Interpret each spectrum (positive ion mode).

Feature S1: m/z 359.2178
strong (>30%): 100.0758 [C5H10NO+] 114.0915 [C6H12NO+] 196.1334 [C11H18NO2+ loss of C6H13NO4]
medium (5-30%): 100.1121 [C6H14N+] 101.0598 [C5H9O2+] 111.0442 [C6H7O2+] 114.0551 [C5H8NO2+] 128.0708 [C6H10NO2+] 182.1541 [C11H20NO+ loss of C6H11NO5] 210.1491 [C12H20NO2+ loss of C5H11NO4] 213.1597 [C11H21N2O2+ loss of C6H10O4] 214.1442 [C11H20NO3+ loss of C6H11NO3] 228.1248 228.1596 [C12H22NO3+ loss of C5H9NO3] 242.1391 [C12H20NO4+ loss of C5H11NO2] 278.1096 296.1187 306.1041 323.1970 [C17H27N2O4+ loss of 2 H2O] 324.1143 341.2089 342.1236
Identity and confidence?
C17H31N2O6+; most likely C17H30N2O6 as [M+H]+. No structure assigned. Class: Carboxylic acids and derivatives. A better scan would help confirm this. Confidence 0.89. Observed at 4.1 min.
Candidates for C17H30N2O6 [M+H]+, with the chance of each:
- O=C(O)CCCCCNC(=O)CCCCC(=O)NCCCCC(=O)O (in silico), p=0.13
- other, p=0.87

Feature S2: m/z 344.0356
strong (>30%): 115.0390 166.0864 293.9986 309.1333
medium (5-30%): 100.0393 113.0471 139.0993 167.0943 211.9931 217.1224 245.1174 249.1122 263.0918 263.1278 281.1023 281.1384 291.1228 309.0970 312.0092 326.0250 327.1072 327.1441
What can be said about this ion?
Tentative formulas, best first: C14H15ClNO5S+, score 0.34. Precursor loses H2O to 326.0250, CH4O to 312.0092, C5H8O4 to 211.9931. Fragments with one fitting formula: 115.0390 C5H7O3+, 100.0393 C4H6NO2+. Observed at 4.5 min.

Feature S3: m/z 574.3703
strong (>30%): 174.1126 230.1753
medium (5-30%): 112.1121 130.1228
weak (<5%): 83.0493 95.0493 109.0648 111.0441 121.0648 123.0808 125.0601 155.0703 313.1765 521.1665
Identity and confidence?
Tentative formulas, best first: C28H52N3O9+, score 0.76. Assuming C28H52N3O9+: fragments: 230.1753 C12H24NO3+, 174.1126 C8H16NO3+, 130.1228 C7H16NO+, 112.1121 C7H14N+. Observed at 4.8 min.

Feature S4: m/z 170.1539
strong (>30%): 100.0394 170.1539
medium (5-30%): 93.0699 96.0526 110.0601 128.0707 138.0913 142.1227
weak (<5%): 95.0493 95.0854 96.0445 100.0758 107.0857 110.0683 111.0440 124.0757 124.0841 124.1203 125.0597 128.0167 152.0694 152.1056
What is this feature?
Composition C10H20NO+; not identified further. A better scan would help confirm this. Observed at 4.9 min.

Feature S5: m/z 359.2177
strong (>30%): 100.0393 [C4H6NO2+] 114.0550 [C5H8NO2+] 182.1177 [C10H16NO2+ loss of C7H15NO4] 196.1333 [C11H18NO2+ loss of C6H13NO4] 295.1656 [C15H23N2O4+ loss of C2H8O2] 327.1917 [C16H27N2O5+ loss of CH4O]
medium (5-30%): 83.0857 [C6H11+] 100.1121 [C6H14N+] 101.0598 [C5H9O2+] 114.0914 [C6H12NO+] 115.0390 [C5H7O3+] 129.0547 [C6H9O3+] 168.1385 [C10H18NO+ loss of C7H13NO5] 182.0822 [C9H12NO3+ loss of C8H19NO3] 199.1445 [C10H19N2O2+ loss of C7H12O4] 200.1288 [C10H18NO3+ loss of C7H13NO3] 213.1598 [C11H21N2O2+ loss of C6H10O4] 214.1441 [C11H20NO3+ loss of C6H11NO3] 228.1598 [C12H22NO3+ loss of C5H9NO3] 231.1706 [C11H23N2O3+ loss of C6H8O3] 324.1520 359.2218 [precursor]
Identity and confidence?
C17H31N2O6+; most likely C17H30N2O6 as [M+H]+. No structure assigned. A better scan would help confirm this. Confidence 0.92. Observed at 5.2 min.

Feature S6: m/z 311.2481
strong (>30%): 106.0651 [C7H8N+] 162.1278 [C11H16N+ loss of C10H15N] 199.1230 [C13H15N2+ loss of C8H16] 255.1857 [C17H23N2+ loss of C4H8] 311.2481 [precursor]
medium (5-30%): 225.1387 [C15H17N2+ loss of C6H14] 254.1778
weak (<5%): 119.0856 135.0805 145.1012 159.1169 173.0959 187.1117 205.1222 215.1070 219.1374 229.1226 233.1172 247.1329 275.1277 293.1385 294.1379
Which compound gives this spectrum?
[M+H]+ of C21H30N2; best candidate, uncertain: N-butan-2-yl-4-[[4-(butan-2-ylamino)phenyl]methyl]aniline, CCC(C)Nc1ccc(Cc2ccc(NC(C)CC)cc2)cc1. Class: Benzene and substituted derivatives. Confidence 0.67. Observed at 5.4 min.
Candidates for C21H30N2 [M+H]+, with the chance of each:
- N-butan-2-yl-4-[[4-(butan-2-ylamino)phenyl]methyl]aniline, CCC(C)Nc1ccc(Cc2ccc(NC(C)CC)cc2)cc1, p=0.67
- 4-[(4-amino-3-butan-2-ylphenyl)methyl]-2-butan-2-ylaniline, CCC(C)c1cc(Cc2ccc(N)c(C(C)CC)c2)ccc1N, p=0.04
- other, p=0.29

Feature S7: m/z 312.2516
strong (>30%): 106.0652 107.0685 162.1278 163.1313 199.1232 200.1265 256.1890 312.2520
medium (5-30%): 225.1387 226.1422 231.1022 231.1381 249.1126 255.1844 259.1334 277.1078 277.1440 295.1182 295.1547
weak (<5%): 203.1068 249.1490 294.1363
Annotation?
Tentative composition C16H35NNaO3+. Another ion of the same compound would help confirm this. Observed at 5.5 min.

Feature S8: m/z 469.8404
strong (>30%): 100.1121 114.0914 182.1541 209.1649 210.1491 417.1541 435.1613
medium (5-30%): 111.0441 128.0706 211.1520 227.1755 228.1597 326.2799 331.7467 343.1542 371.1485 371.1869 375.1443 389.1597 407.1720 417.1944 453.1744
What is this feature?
Fragments with one fitting formula: 128.0706 C6H10NO2+, 114.0914 C6H12NO+, 111.0441 C6H7O2+, 100.1121 C6H14N+. Observed at 5.6 min.

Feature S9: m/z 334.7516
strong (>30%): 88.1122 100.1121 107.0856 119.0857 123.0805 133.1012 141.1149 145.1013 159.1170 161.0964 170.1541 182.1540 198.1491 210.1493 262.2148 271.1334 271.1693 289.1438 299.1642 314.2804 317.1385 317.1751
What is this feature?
Fragments with one fitting formula: 133.1012 C10H13+, 123.0805 C8H11O+, 119.0857 C9H11+, 107.0856 C8H11+, 100.1121 C6H14N+, 88.1122 C5H14N+. Observed at 6.8 min.

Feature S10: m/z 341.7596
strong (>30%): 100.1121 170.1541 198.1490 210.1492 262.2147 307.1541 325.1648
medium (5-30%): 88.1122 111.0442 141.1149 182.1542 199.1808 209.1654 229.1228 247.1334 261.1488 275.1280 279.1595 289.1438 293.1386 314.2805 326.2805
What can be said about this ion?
Fragments with one fitting formula: 111.0442 C6H7O2+, 100.1121 C6H14N+, 88.1122 C5H14N+. Observed at 7.4 min.

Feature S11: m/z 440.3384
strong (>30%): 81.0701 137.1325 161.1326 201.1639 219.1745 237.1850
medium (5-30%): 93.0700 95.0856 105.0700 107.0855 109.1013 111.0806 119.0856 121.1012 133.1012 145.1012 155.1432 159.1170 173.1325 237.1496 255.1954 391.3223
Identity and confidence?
Tentative formulas, best first: C25H46NO5+, score 0.24. Fragments with one fitting formula: 173.1325 C13H17+, 161.1326 C12H17+, 159.1170 C12H15+, 155.1432 C10H19O+, 145.1012 C11H13+, 137.1325 C10H17+, 133.1012 C10H13+, 121.1012 C9H13+, 119.0856 C9H11+, 111.0806 C7H11O+, 109.1013 C8H13+, 107.0855 C8H11+, 105.0700 C8H9+, 95.0856 C7H11+, 93.0700 C7H9+, 81.0701 C6H9+. Observed at 11.6 min.

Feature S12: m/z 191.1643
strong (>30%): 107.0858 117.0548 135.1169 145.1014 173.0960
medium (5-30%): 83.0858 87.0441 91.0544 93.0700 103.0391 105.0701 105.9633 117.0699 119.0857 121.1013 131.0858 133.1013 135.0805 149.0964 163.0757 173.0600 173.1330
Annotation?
Tentative composition C10H23O3+. Observed at 13.5 min.

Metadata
Source given for the study: environmental samples
Instrument: Q Exactive
Study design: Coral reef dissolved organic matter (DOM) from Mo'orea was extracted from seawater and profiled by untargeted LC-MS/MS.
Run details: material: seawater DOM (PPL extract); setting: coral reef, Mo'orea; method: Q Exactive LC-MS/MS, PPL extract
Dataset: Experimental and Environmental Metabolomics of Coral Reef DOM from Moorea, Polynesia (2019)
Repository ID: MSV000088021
